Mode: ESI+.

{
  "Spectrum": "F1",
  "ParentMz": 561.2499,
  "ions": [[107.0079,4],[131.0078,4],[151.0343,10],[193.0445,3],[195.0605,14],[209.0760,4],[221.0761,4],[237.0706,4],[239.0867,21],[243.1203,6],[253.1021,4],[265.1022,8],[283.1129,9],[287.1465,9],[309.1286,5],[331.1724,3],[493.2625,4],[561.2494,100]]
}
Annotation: Tentative formulas, best first: C23H46O11PS+ (96% of fragment height). Energy setting: 50.

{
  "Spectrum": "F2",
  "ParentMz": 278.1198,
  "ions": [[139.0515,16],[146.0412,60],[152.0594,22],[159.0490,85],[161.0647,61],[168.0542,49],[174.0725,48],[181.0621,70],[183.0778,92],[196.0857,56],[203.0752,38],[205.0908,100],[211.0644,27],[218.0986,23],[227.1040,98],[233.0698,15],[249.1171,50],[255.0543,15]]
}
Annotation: Losses from the precursor: C2H4O2 to 218.0986. Energy setting: 30.

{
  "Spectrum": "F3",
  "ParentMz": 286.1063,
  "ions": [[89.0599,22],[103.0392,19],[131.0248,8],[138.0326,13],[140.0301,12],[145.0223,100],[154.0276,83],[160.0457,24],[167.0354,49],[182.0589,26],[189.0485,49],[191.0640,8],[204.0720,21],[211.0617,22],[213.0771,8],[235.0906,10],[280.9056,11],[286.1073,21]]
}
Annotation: Probably not a sample metabolite as such: iron adduct ion, FeC7H24N3O5+. This scan alone may not settle the call. Energy setting: 20.

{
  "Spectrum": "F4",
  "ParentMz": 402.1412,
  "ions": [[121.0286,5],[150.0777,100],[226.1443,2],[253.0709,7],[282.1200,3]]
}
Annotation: Tentative formulas, best first: C18H20N5O6+ (100% of fragment height). Top candidate: [M+H]+ of C18H19N5O6. Under C18H20N5O6+: fragment formulas: 253.0709 C12H13O6+, 150.0777 C6H8N5+, 121.0286 C7H5O2+. Energy setting: 30.

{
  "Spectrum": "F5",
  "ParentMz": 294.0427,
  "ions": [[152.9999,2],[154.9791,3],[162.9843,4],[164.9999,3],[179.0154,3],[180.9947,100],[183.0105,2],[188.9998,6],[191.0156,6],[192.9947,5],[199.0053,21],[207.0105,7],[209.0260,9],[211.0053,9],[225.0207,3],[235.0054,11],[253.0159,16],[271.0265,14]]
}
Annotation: Probably not a sample metabolite as such: iron adduct ion, FeC12H16NO4+. Energy setting: 40.

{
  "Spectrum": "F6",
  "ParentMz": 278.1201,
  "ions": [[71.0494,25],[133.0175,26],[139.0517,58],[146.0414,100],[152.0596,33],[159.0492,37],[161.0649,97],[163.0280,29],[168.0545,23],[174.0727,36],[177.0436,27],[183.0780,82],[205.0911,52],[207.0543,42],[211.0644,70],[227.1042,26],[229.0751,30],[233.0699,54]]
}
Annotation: Fragments with one fitting formula: 71.0494 C4H7O+. Energy setting: 40.

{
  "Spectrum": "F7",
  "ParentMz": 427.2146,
  "ions": [[207.1130,3,"C11H15N2O2+"],[233.1537,1,"C15H21O2+"],[251.1260,3,"C12H17N3O3+•"],[251.1624,2,"C13H21N3O2+•"],[409.1839,1],[427.2150,100,"C23H28FN4O3+ precursor"]]
}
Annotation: [M+H]+ of C23H27FN4O3; best candidate, uncertain: Paliperidone, Cc1nc2n(c(=O)c1CCN1CCC(c3noc4cc(F)ccc34)CC1)CCCC2O. Class: Pyridopyrimidines. Energy setting: 15.
Possible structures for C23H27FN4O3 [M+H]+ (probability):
Paliperidone, Cc1nc2n(c(=O)c1CCN1CCC(c3noc4cc(F)ccc34)CC1)CCCC2O 62%
7-Hydroxyrisperidone, Cc1nc2n(c(=O)c1CCN1CCC(c3noc4cc(F)ccc34)CC1)CC(O)CC2 22%
not listed 16%

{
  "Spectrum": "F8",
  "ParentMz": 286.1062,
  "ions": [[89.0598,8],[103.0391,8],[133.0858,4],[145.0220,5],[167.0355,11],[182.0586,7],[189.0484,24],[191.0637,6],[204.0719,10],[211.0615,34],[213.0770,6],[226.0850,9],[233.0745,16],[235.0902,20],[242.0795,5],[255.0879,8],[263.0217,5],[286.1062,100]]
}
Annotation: Probably not a sample metabolite as such: iron adduct ion, FeC7H24N3O5+. This scan alone may not settle the call. Energy setting: 10.

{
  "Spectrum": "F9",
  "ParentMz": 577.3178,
  "ions": [[59.0491,4],[87.0442,32,"C4H7O2+"],[89.0599,68,"C4H9O2+"],[103.0391,100,"C4H7O3+"],[103.0752,3],[131.0702,6,"C6H11O3+"],[133.0861,29,"C6H13O3+"],[147.0651,3],[175.0962,4],[177.1123,4,"C8H17O4+"],[185.0126,10],[211.0282,16],[229.0362,3],[255.0517,42],[269.0313,10],[299.0783,17],[313.0576,13],[357.0830,6]]
}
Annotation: Ion formula probably C26H50NaO12+. This spectrum alone may not be enough to confirm it. Energy setting: 40.

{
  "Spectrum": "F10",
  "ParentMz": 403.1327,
  "ions": [[91.0542,5,"C7H7+"],[94.0650,5,"C6H8N+"],[105.0699,5,"C8H9+"],[109.0109,22,"C6H5S+"],[117.0575,100,"C8H7N+•"],[121.0649,17,"C8H9O+"],[124.0217,19,"C6H6NS+"],[131.0604,8,"C8H7N2+"],[133.0651,16,"C9H9O+"],[135.0806,11,"C9H11O+"],[136.0218,11,"C7H6NS+"],[148.0217,18,"C8H6NS+"],[149.0599,20,"C9H9O2+"],[149.0962,10,"C10H13O+"],[150.0374,44,"C8H8NS+"],[160.0634,12,"C9H8N2O+•"],[161.0598,16,"C10H9O2+"],[171.0917,5,"C11H11N2+"]]
}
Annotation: Ion formula probably C20H23N2O5S+. Energy setting: 60.
Possible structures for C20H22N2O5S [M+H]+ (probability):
COc1ccc(C2Sc3ccccc3N(CCN)C(=O)C2OC(=O)CO)cc1 (in silico) 9%
COc1ccc(C2C(OC(C)=O)C(=O)N(CCN)c3ccccc3S2=O)cc1 (in silico) 4%
not listed 87%

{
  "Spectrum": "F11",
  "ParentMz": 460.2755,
  "ions": [[73.0286,100,"C3H5O2+"],[87.0440,2],[89.0599,25,"C4H9O2+"],[96.0807,2],[111.0263,1],[124.0758,7],[125.0832,1],[133.0860,1],[160.0519,3],[178.2256,2]]
}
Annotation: Ion formula probably C19H42NO11+. This ion alone may not settle the call. Energy setting: 60.

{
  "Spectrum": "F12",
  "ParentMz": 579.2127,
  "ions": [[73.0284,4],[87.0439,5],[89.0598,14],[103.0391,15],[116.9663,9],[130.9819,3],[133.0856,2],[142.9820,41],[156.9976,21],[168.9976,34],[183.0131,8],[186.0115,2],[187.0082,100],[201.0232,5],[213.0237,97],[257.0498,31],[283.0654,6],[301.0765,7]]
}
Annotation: Fragments with one fitting formula: 103.0391 C4H7O3+, 89.0598 C4H9O2+. Energy setting: 50.

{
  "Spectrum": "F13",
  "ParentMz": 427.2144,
  "ions": [[207.1129,16,"C11H15N2O2+"],[233.1532,1,"C15H21O2+"],[251.1257,5],[251.1622,3],[302.0976,1,"C20H13FNO+"],[409.1835,1],[427.2143,100,"C23H28FN4O3+ precursor"]]
}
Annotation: [M+H]+ of C23H27FN4O3; best candidate, uncertain: Paliperidone, Cc1nc2n(c(=O)c1CCN1CCC(c3noc4cc(F)ccc34)CC1)CCCC2O. Class: Pyridopyrimidines. Energy setting: 20.
Possible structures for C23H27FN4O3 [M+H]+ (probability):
Paliperidone, Cc1nc2n(c(=O)c1CCN1CCC(c3noc4cc(F)ccc34)CC1)CCCC2O 63%
7-Hydroxyrisperidone, Cc1nc2n(c(=O)c1CCN1CCC(c3noc4cc(F)ccc34)CC1)CC(O)CC2 22%
not listed 15%

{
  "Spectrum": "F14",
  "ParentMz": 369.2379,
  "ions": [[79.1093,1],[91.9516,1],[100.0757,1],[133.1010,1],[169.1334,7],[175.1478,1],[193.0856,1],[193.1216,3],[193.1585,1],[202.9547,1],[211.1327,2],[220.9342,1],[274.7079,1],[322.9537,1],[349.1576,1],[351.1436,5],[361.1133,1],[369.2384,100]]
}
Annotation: Fragments with one fitting formula: 169.1334 C9H17N2O+, 133.1010 C10H13+, 100.0757 C5H10NO+. Energy setting: 10.

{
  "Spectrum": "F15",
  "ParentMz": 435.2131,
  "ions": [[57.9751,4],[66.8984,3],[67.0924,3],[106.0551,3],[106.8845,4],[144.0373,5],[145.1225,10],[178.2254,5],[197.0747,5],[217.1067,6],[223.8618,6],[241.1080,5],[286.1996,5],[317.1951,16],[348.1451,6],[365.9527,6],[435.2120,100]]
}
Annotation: Ion formula probably C22H31N2O7+. This scan alone may not settle the call. Energy setting: 10.

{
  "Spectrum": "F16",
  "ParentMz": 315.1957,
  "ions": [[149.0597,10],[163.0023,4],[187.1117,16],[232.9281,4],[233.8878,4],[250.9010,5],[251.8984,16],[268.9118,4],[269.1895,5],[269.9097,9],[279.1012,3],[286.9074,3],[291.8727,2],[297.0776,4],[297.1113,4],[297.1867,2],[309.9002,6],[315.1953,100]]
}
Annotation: The ion is C20H27O3+. Energy setting: 15.

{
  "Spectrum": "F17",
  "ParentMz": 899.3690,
  "ions": [[70.0654,31,"C4H8N+"],[144.0812,9,"C10H10N+"],[156.0811,9,"C11H10N+"],[247.1083,15,"C13H15N2O3+"],[251.1183,11,"C16H15N2O+"],[258.1132,11,"C15H16NO3+"],[270.1244,9,"C15H16N3O2+"],[292.1186,12,"C15H18NO5+"],[313.1180,9,"C17H17N2O4+"],[321.1455,15],[331.1297,14,"C17H19N2O5+"],[332.1129,11,"C17H18NO6+"],[344.1611,72,"C18H22N3O4+"],[349.1399,15,"C17H21N2O6+"],[410.1709,16,"C22H24N3O5+"],[428.1821,20,"C22H26N3O6+"],[446.1920,25],[464.2037,100,"C22H30N3O8+"]]
}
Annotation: Ion formula probably C42H55N6O16+. Energy setting: 25.

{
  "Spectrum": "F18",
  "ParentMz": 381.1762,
  "ions": [[133.1014,4,"C10H13+"],[136.0483,3],[141.0181,2],[141.1276,5,"C9H17O+"],[151.1121,7,"C10H15O+"],[159.0805,3],[169.1226,100,"C10H17O2+"],[177.0913,7,"C11H13O2+"],[187.1333,24,"C10H19O3+"],[191.1067,3],[195.0764,4],[205.0845,4],[205.1206,6],[205.1440,7,"C10H21O4+"],[339.0068,3],[339.9675,6],[357.9775,4],[363.1779,2]]
}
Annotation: C16H29O10+; most likely C16H28O10 as [M+H]+. No structure assigned. Energy setting: 15.

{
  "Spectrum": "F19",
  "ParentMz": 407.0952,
  "ions": [[63.9402,2],[114.0663,4],[183.9812,2],[214.0762,3],[223.0446,3],[229.0122,3],[231.0629,95,"C11H12NaO4+"],[231.1011,65,"C14H15O3+"],[268.1412,4],[292.1242,2],[355.7393,3],[357.0174,4],[407.0950,100,"C17H20NaO10+ precursor"]]
}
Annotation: C17H20NaO10+; most likely C17H20O10 as [M+Na]+. No structure assigned. This ion alone may not settle the call. Energy setting: 15.

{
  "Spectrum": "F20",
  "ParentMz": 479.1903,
  "ions": [[51.0139,4],[71.9351,4],[107.0490,7,"C7H7O+"],[128.1443,7],[147.8700,3],[178.2249,25],[187.9526,7],[212.1345,7],[267.1379,100,"C18H19O2+"],[285.1482,56,"C18H21O3+"],[291.1374,9],[316.3117,7],[400.3374,7],[419.1021,11],[437.9769,7],[438.0362,7]]
}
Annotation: Ion formula probably C24H31O10+. This scan alone may not settle the call. Energy setting: 15.

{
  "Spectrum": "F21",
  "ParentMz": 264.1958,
  "ions": [[58.0652,100,"C3H8N+"],[84.9595,10],[88.0392,5,"C3H6NO2+"],[130.0495,5],[178.2269,14],[182.8089,4],[190.1894,4],[193.0331,4],[222.0177,4],[222.8994,12],[226.8497,4],[231.8854,4],[240.9093,6],[241.0158,12],[241.0745,7],[258.7698,4],[260.1702,4],[264.1954,15,"C16H26NO2+ precursor"]]
}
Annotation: Tentatively Tramadol, COc1cccc(C2(O)CCCCC2CN(C)C)c1 or a related isomer (C16H25NO2, [M+H]+). Energy setting: 20.
Possible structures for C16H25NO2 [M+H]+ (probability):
Tramadol, COc1cccc(C2(O)CCCCC2CN(C)C)c1 42%
CC1CCCC(CN(C)C)C1(O)c1cccc(O)c1 15%
Desvenlafaxine, CN(C)CC(c1ccc(O)cc1)C1(O)CCCCC1 12%
CC1CCC(CN(C)C)C(O)(c2cccc(O)c2)C1 4%
not listed 27%

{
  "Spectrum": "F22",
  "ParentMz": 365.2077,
  "ions": [[51.0046,3],[72.0808,6,"C4H10N+"],[84.0811,19,"C5H10N+"],[116.1106,4],[118.9294,5],[129.0006,4],[129.1022,6,"C6H13N2O+"],[134.9250,4],[171.1378,6,"C10H19O2+"],[215.1501,6],[281.0271,4],[283.1361,6],[301.1458,3],[302.1750,34,"C18H24NO3+"],[319.2021,10,"C18H27N2O3+"],[332.1564,4],[352.1462,5],[365.2081,100,"C19H29N2O5+ precursor"]]
}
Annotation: Ion formula probably C19H29N2O5+. Energy setting: 20.

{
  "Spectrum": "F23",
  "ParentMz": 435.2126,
  "ions": [[61.9620,1],[67.0764,3],[89.0597,3,"C4H9O2+"],[145.1221,5,"C8H17O2+"],[155.0705,4,"C8H11O3+"],[163.1331,6,"C8H19O3+"],[215.0369,3],[259.0960,4,"C15H15O4+"],[259.1305,4],[259.1804,15,"C16H23N2O+"],[277.0385,3],[300.9121,3],[317.1964,4],[423.8844,3],[435.2129,100,"C22H31N2O7+ precursor"]]
}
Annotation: Ion formula probably C22H31N2O7+. This scan alone may not settle the call. Energy setting: 20.

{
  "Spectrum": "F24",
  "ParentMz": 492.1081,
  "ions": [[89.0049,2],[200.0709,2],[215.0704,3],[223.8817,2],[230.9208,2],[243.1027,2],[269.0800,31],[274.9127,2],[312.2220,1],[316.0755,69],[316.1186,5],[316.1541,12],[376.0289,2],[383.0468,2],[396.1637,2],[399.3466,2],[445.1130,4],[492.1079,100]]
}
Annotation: Tentative formulas, best first: C21H22N3O9S+ (73% of fragment height). Losses from the precursor: C6H8O6 to 316.0755. Energy setting: 20.

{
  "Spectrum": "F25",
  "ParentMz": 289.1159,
  "ions": [[57.0698,4,"C4H9+"],[60.0807,4,"C3H10N+"],[82.0650,2],[85.0283,34,"C4H5O2+"],[86.0317,13],[105.0335,7,"C7H5O+"],[150.0913,3],[168.1019,99,"C9H14NO2+"],[169.1053,6],[201.0999,42,"C10H14N2NaO+"],[202.0841,10,"C10H13NNaO2+"],[202.1033,11],[203.0873,3],[230.1469,9],[247.1054,8,"C11H16N2NaO3+"],[248.1089,2],[272.1282,5],[289.1159,100,"C13H18N2NaO4+ precursor"]]
}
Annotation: C13H18N2NaO4+; most likely C13H18N2O4 as [M+Na]+. No structure assigned. Class: Carboxylic acids and derivatives. Energy setting: 25.

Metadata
Organism listed for the study: Homo sapiens
Title: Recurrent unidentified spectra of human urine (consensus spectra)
